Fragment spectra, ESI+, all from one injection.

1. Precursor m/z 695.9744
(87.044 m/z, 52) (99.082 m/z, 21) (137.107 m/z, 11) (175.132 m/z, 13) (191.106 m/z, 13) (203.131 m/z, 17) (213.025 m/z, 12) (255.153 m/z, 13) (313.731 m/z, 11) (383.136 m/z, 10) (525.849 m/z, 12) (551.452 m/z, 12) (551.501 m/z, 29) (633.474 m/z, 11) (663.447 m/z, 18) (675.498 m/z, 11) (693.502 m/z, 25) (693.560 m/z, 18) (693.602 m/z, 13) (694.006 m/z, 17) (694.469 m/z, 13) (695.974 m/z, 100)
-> No annotation. It comes off at 12.0 min.

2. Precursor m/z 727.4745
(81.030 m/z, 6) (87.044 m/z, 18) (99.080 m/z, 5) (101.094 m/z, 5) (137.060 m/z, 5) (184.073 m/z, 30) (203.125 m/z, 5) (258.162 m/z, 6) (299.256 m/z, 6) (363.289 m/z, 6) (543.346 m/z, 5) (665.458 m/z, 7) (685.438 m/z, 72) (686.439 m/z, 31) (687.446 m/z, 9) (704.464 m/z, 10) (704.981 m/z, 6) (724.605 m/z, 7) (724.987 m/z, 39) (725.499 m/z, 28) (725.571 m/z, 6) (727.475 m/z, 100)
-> No annotation. It comes off at 12.3 min.

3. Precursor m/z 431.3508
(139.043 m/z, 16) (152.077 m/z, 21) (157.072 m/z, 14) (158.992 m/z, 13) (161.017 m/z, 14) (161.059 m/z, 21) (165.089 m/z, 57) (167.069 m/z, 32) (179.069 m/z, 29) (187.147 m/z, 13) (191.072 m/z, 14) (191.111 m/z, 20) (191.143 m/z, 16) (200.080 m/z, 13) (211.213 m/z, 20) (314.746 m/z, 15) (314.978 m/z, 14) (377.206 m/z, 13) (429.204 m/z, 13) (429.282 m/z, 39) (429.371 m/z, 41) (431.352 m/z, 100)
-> Tentative composition C28H47O3+. Much of the strong signal is not assigned to this ion. It comes off at 12.7 min.

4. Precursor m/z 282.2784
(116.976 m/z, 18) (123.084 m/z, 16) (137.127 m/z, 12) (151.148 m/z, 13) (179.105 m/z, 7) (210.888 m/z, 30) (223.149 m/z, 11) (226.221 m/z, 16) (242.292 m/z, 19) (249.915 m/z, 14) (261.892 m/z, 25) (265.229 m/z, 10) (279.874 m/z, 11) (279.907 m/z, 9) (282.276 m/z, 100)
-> The ion is C18H36NO+. Possibly formed in the source. Much of the strong signal is not assigned to this ion. It comes off at 13.3 min.

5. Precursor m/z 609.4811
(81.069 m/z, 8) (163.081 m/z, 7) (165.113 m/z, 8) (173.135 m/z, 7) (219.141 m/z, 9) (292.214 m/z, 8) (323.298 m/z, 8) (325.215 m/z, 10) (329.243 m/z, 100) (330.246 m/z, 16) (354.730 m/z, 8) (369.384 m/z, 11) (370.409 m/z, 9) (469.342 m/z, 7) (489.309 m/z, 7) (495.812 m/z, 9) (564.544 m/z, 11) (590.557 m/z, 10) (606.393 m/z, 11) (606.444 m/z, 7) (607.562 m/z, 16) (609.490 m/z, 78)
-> No annotation. It comes off at 13.3 min.

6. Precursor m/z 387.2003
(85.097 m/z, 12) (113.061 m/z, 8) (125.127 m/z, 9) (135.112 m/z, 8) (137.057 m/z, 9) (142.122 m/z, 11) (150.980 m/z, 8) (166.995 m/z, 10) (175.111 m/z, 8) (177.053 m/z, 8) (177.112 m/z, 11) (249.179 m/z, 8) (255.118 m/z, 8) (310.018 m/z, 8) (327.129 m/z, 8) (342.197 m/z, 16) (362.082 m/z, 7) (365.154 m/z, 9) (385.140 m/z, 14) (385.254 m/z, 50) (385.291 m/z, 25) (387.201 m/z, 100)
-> No confident match or formula. It comes off at 13.5 min.

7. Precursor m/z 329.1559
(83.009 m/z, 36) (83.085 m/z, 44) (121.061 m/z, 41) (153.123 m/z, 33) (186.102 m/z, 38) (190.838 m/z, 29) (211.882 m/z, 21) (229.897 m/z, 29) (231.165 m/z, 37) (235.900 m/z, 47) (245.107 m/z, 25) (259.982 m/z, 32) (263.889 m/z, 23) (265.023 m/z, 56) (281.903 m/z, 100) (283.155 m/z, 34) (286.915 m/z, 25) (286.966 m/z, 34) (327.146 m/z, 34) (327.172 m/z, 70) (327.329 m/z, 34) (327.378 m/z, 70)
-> Precursor loses C6H8O6 to 153.123. It comes off at 13.9 min.

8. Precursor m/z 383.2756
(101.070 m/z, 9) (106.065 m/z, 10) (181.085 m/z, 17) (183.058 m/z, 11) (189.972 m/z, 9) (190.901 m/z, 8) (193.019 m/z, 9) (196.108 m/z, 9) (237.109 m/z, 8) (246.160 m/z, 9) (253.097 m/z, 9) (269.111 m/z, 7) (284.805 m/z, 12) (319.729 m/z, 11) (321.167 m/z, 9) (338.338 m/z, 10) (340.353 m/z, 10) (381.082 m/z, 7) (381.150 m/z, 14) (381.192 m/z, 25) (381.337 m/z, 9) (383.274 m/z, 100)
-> Unassigned. It comes off at 14.2 min.

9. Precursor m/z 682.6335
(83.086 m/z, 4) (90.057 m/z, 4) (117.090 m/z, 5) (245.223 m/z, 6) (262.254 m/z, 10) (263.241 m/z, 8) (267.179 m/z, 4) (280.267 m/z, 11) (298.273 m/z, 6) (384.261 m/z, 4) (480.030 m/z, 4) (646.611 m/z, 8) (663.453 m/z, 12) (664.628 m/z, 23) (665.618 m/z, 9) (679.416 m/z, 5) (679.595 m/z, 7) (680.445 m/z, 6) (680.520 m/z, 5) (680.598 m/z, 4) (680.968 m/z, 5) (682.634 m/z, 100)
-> The ion is C42H84NO5+. It comes off at 14.3 min.

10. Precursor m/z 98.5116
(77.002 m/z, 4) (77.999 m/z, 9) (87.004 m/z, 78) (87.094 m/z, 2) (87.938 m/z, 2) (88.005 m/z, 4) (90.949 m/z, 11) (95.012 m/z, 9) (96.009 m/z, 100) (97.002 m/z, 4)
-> Unassigned. It comes off at 14.9 min.

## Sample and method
Instrument: maXis
Sample metadata: run type: blank
Project: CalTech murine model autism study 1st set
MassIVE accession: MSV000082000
